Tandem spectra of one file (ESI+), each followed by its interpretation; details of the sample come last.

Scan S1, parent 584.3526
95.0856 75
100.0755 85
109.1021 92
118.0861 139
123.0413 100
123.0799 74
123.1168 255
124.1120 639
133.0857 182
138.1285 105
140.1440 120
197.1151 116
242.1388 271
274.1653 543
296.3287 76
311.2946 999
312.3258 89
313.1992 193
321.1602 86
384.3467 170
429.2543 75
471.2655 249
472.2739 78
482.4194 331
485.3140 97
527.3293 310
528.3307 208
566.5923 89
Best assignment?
Fragments with one fitting formula: 140.1440 C9H18N+, 138.1285 C9H16N+, 124.1120 C8H14N+, 123.1168 C9H15+, 118.0861 C5H12NO2+, 109.1021 C8H13+, 95.0856 C7H11+. Ranked ion formulas (unconfirmed): C29H50N3O9+ (score 0.17, explains 82%). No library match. Observed at 2403 s.

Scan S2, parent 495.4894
95.0855 170 C7H11+
97.1011 108 C7H13+
109.1012 269 C8H13+
111.1166 75 C8H15+
121.1013 112 C9H13+
123.1167 295 C9H15+
124.1122 132 C8H14N+
137.1322 74 C10H17+
140.1431 141 C9H18N+
154.1228 72 C9H16NO+
163.1472 109 C12H19+
180.1745 801 C12H22N+
208.1693 750 C13H22NO+
226.1439 103
226.1803 999 C13H24NO2+
227.1471 95
268.2993 118 C18H38N+
270.3155 661 C18H40N+
309.3352 115
323.3407 104 C21H43N2+ loss of C10H20O2
324.3618 575 C22H46N+ loss of C9H17NO2
325.3659 554
327.0775 363
383.1404 718
439.2029 601
439.3318 92
450.4729 95
478.4616 160 C31H60NO2+ loss of NH3
Annotation?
Ion formula probably C31H63N2O2+. Confidence 0.59. Observed at 2409 s.

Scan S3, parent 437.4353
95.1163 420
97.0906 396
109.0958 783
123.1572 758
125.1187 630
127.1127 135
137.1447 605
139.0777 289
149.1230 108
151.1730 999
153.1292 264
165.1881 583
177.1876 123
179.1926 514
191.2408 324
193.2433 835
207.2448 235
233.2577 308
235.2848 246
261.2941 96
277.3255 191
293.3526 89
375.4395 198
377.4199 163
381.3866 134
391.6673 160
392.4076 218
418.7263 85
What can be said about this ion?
Ion formula C29H57O2+; adduct and structure open. A better scan would help confirm this. Some main peaks are unassigned, so the spectrum may be mixed. Observed at 2413 s.

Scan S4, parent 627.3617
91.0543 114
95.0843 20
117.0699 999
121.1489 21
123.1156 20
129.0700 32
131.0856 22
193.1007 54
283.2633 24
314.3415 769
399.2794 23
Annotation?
Fragments with one fitting formula: 117.0699 C9H9+, 91.0543 C7H7+. Formula: undetermined. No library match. Observed at 2419 s.

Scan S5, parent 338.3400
95.0856 50 C7H11+
97.0647 15 C6H9O+
97.1013 77 C7H13+
100.0758 23 C5H10NO+
109.1012 46 C8H13+
111.0806 18 C7H11O+
111.1169 49 C8H15+
114.0914 41 C6H12NO+
121.1013 29 C9H13+
123.1168 32 C9H15+
125.0961 20 C8H13O+
128.1070 36 C7H14NO+
135.1168 40 C10H15+
137.1323 18 C10H17+
139.1118 18 C9H15O+ loss of C13H29N
142.1225 23 C8H16NO+ loss of C14H28
149.1326 36 C11H17+ loss of C11H27NO
153.1272 15 C10H17O+ loss of C12H27N
156.1385 20 C9H18NO+ loss of C13H26
163.1481 21 C12H19+ loss of C10H25NO
170.1539 18 C10H20NO+ loss of C12H24
177.1637 19 C13H21+ loss of C9H23NO
184.1695 14 C11H22NO+ loss of C11H22
198.1849 16 C12H24NO+ loss of C10H20
212.2004 14 C13H26NO+ loss of C9H18
303.3046 105 C22H39+ loss of H2O + NH3
321.3153 111 C22H41O+ loss of NH3
338.3418 999 C22H44NO+ precursor
Best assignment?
Tentatively the lipid FA 22:1 amide (C22H43NO, [M+H]+). Confidence 0.60. Observed at 2420 s.

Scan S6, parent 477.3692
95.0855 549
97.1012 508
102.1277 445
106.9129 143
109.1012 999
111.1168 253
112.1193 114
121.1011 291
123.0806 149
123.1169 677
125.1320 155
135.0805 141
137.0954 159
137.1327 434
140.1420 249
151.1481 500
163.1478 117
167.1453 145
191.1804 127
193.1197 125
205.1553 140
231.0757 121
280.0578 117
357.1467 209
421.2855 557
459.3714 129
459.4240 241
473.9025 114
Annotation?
Fragments with one fitting formula: 163.1478 C12H19+, 151.1481 C11H19+, 137.1327 C10H17+, 125.1320 C9H17+, 123.1169 C9H15+, 121.1011 C9H13+, 111.1168 C8H15+, 109.1012 C8H13+, 102.1277 C6H16N+, 97.1012 C7H13+, 95.0855 C7H11+. Formula: undetermined. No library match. Observed at 2424 s.

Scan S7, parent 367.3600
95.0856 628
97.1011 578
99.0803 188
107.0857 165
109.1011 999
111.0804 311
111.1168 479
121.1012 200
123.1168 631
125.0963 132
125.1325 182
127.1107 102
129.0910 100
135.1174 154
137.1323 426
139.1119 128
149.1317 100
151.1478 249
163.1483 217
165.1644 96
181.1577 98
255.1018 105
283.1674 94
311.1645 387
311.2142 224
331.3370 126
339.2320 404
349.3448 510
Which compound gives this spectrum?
Fragments with one fitting formula: 165.1644 C12H21+, 163.1483 C12H19+, 151.1478 C11H19+, 149.1317 C11H17+, 137.1323 C10H17+, 135.1174 C10H15+, 125.1325 C9H17+, 123.1168 C9H15+, 121.1012 C9H13+, 111.1168 C8H15+, 109.1011 C8H13+, 107.0857 C8H11+, 97.1011 C7H13+, 95.0856 C7H11+. Formula: undetermined. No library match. Observed at 2425 s.

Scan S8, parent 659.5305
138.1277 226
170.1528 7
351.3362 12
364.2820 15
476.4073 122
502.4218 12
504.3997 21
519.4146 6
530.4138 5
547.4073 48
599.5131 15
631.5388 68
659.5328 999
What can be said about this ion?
Losses from the precursor: CO to 631.5388. Fragments with one fitting formula: 138.1277 C9H16N+. Formula: undetermined. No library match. Observed at 2428 s.

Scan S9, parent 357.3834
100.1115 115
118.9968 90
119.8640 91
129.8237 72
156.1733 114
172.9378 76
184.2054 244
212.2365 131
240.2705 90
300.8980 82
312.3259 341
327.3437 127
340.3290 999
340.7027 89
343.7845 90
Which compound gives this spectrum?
Losses from the precursor: C2H7N to 312.3259. Fragments with one fitting formula: 100.1115 C6H14N+. Formula: undetermined. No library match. Observed at 2430 s.

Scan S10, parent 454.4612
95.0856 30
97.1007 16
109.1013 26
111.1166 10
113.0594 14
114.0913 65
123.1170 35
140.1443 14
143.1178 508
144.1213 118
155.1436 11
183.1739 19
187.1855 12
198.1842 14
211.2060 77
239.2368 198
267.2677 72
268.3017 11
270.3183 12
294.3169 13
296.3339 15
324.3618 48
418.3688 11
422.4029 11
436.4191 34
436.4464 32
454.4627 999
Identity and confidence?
Ion formula probably C29H60NO2+. A better scan would help confirm this. Observed at 2434 s.

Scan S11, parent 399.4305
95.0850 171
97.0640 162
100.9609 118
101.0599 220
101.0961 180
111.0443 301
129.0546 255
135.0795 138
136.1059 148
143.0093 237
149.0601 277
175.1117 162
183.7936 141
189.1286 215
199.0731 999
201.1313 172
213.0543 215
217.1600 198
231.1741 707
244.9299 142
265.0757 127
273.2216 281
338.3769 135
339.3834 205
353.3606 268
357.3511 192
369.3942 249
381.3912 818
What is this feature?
Fragments with one fitting formula: 111.0443 C6H7O2+, 95.0850 C7H11+. Formula: undetermined. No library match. Observed at 2436 s.

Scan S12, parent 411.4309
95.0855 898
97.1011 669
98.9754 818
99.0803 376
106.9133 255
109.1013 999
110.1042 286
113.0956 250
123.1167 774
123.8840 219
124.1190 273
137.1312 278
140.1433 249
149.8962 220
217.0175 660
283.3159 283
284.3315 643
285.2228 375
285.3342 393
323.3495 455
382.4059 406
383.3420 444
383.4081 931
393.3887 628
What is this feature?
Fragments with one fitting formula: 140.1433 C9H18N+, 123.1167 C9H15+, 109.1013 C8H13+, 97.1011 C7H13+, 95.0855 C7H11+. Formula: undetermined. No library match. Observed at 2444 s.

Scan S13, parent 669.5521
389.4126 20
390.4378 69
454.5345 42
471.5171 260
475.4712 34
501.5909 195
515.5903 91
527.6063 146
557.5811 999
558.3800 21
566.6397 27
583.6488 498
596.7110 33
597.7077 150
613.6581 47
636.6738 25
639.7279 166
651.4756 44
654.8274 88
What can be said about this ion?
Likely inorganic or metal-containing ion. A better scan would help confirm this. Confidence 0.78. Observed at 2454 s.

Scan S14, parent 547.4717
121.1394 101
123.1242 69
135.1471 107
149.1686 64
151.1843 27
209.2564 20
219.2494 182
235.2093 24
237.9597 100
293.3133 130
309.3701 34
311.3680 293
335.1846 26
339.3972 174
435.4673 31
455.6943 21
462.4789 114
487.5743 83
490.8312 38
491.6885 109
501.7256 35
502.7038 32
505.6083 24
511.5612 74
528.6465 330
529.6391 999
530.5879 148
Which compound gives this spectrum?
Ion formula C35H63O4+; adduct and structure open. A better scan would help confirm this. Some main peaks are unassigned, so the spectrum may be mixed. Observed at 2457 s.

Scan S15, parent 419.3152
96.9080 20
109.1010 42 C8H13+
121.0285 27
123.1168 53 C9H15+
149.0233 999 C8H5O3+
149.0597 441 C9H9O2+
161.0953 36
167.0344 36
179.1061 100 C11H15O2+
313.3280 25
401.3416 72
What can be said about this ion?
Ion formula probably C26H43O4+. A better scan would help confirm this. Confidence 0.89. Observed at 2462 s.

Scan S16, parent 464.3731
95.0855 207 C7H11+
97.1013 110 C7H13+
109.1013 253 C8H13+
122.0971 76 C8H12N+
123.0800 150 C8H11O+
123.1168 244 C9H15+
133.0775 75
135.1166 97 C10H15+
137.0956 124 C9H13O+
149.1337 76
171.1382 178 C10H19O2+
179.1067 81 C11H15O2+
180.0502 67
195.1383 154 C12H19O2+
210.1485 263 C12H20NO2+
228.2682 999 C15H34N+
282.1339 68
294.3149 240 C20H40N+ loss of C8H10O4
310.3136 94
324.3256 150 C21H42NO+ loss of C7H8O3
328.8242 69
351.2852 146
390.3372 347 C25H44NO2+ loss of C3H6O2
402.1545 66
418.4038 299
428.3930 96
445.4536 123
446.3990 530
What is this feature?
Ion formula probably C28H50NO4+. Confidence 0.81. Observed at 2466 s.

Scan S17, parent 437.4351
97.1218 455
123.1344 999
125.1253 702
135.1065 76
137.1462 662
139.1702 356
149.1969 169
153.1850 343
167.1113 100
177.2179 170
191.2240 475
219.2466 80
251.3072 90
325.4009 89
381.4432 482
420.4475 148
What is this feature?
Ion formula C29H57O2+; adduct and structure open. A better scan would help confirm this. Some main peaks are unassigned, so the spectrum may be mixed. Observed at 2475 s.

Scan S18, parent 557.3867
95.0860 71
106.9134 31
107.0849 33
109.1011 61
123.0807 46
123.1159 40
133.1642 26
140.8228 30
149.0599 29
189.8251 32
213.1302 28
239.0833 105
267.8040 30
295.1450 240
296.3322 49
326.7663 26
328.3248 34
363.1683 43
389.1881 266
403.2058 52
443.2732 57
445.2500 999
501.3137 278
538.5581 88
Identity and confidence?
Fragments with one fitting formula: 109.1011 C8H13+, 95.0860 C7H11+. Formula: undetermined. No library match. Observed at 2475 s.

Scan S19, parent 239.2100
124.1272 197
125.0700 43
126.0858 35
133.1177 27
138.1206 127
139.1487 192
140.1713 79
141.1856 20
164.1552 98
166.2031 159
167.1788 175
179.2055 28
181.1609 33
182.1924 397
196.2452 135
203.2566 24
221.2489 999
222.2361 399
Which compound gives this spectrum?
Ion formula C14H27N2O+; adduct and structure open. A better scan would help confirm this. Some main peaks are unassigned, so the spectrum may be mixed. Observed at 2482 s.

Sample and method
Species: Homo sapiens
Acquired on: LTQ Orbitrap Velos
Study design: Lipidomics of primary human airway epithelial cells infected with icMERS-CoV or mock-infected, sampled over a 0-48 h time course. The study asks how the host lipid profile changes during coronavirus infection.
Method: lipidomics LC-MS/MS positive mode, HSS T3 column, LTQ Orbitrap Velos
Time: 48 h
Treatment: mock infection
Material: primary human airway epithelial cells
Study: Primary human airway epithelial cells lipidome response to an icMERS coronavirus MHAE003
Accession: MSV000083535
